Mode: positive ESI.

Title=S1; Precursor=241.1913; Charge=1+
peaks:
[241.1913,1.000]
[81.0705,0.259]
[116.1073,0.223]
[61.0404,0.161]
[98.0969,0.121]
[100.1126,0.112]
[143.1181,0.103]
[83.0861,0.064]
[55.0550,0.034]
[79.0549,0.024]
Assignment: Tentatively 1-cyclohexyl-3-(4-hydroxycyclohexyl)urea, O=C(NC1CCCCC1)NC1CCC(O)CC1 (C13H24N2O2, [M+H]+). Likely class: Organooxygen compounds. It comes off at 2.5 min.
Candidates for C13H24N2O2 [M+H]+, with the chance of each: 64% 1-cyclohexyl-3-(4-hydroxycyclohexyl)urea, O=C(NC1CCCCC1)NC1CCC(O)CC1; 36% something else
Annotated peaks: 241.1913: C13H25N2O2+ (precursor); 143.1181: C7H15N2O+ (loss of C6H10O); 116.1073: C6H14NO+; 100.1126: C6H14N+; 98.0969: C6H12N+; 83.0861: C6H11+; 81.0705: C6H9+; 79.0549: C6H7+; 55.0550: C4H7+

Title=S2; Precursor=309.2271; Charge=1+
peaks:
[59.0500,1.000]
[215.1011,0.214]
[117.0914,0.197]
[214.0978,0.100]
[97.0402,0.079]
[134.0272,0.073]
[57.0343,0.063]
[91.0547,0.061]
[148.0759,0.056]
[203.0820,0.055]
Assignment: C15H33O6+; most likely C15H32O6 as [M+H]+. No structure assigned. A better scan would help confirm this. It comes off at 2.5 min.
Candidates for C15H32O6 [M+H]+, with the chance of each: 30% PPG (5), CC(O)COC(C)COC(C)COC(C)COC(C)CO; 19% CC(O)COC(C)COCC(C)OCC(C)OCC(C)O; 4% CC(O)COCC(C)OC(C)COCC(C)OC(C)CO; 47% something else
Annotated peaks: 117.0914: C6H13O2+; 91.0547: C7H7+; 59.0500: C3H7O+; 57.0343: C3H5O+

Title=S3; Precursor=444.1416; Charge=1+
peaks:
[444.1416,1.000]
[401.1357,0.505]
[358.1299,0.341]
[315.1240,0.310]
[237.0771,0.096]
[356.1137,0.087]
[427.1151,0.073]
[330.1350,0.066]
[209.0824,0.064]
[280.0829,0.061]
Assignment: Reads as metal adduct ion. It comes off at 2.5 min.

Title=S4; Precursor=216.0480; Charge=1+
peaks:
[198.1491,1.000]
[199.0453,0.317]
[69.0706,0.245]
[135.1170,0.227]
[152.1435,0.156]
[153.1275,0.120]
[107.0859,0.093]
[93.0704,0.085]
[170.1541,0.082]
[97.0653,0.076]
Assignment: The ion is C12H10NOS+. A better scan would help confirm this. Much of the strong signal is not assigned to this ion. It comes off at 2.5 min.

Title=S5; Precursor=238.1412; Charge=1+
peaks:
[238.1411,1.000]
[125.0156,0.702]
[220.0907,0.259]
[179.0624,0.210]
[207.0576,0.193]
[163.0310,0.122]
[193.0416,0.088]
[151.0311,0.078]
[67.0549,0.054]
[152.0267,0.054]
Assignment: The ion is C11H21NNaO3+. Another ion of the same compound would help confirm this. It comes off at 2.5 min.

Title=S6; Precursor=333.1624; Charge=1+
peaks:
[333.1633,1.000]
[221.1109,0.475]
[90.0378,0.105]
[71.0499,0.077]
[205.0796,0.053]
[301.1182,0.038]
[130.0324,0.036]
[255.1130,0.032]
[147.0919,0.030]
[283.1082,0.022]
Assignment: Formula candidates: C18H25N2O2S+ (91% of fragment height). The first would be C18H24N2O2S as [M+H]+. If C18H25N2O2S+: fragment formulas: 255.1130 C15H15N2O2+, 221.1109 C12H17N2S+, 205.0796 C11H13N2S+, 147.0919 C9H11N2+, 130.0324 C5H8NOS+, 90.0378 C3H8NS+, 71.0499 C4H7O+. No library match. It comes off at 2.5 min.

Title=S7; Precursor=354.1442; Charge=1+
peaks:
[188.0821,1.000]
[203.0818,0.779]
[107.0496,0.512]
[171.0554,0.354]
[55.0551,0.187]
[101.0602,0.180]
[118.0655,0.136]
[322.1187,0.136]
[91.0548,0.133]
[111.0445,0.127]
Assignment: C19H20N3O4+; most likely C19H19N3O4 as [M+H]+. No structure assigned. It comes off at 2.5 min.
Annotated peaks: 322.1187: C18H16N3O3+ (loss of CH4O); 203.0818: C11H11N2O2+; 188.0821: C10H10N3O+; 171.0554: C10H7N2O+; 118.0655: C8H8N+; 111.0445: C6H7O2+; 107.0496: C7H7O+; 101.0602: C5H9O2+; 91.0548: C7H7+; 55.0551: C4H7+

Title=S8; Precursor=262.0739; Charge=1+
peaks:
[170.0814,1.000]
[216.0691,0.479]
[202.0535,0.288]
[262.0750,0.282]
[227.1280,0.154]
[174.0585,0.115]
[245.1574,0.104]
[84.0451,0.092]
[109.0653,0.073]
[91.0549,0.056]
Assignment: Ion formula probably C10H16NO5S+. It comes off at 2.5 min.
Annotated peaks: 262.0750: C10H16NO5S+ (precursor); 216.0691: C9H14NO3S+ (loss of CH2O2); 202.0535: C8H12NO3S+ (loss of C2H4O2); 174.0585: C7H12NO2S+ (loss of C3H4O3); 170.0814: C8H12NO3+ (loss of C2H4O2S); 109.0653: C7H9O+; 91.0549: C7H7+; 84.0451: C4H6NO+

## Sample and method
Organism: Mus musculus
Instrument: Q Exactive Plus
Preparation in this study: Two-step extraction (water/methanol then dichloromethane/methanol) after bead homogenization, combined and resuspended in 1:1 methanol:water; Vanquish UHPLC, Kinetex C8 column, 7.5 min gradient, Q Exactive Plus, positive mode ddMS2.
Sample metadata: health: healthy; extract: methanol-water then dichloromethane-methanol; latitude and longitude as deposited: 35.19 N, 97.44 W; method: C8 reverse phase, positive polarity, ddMS2, Q Exactive Plus; treatment: uninfected control; material: lung tissue
Study: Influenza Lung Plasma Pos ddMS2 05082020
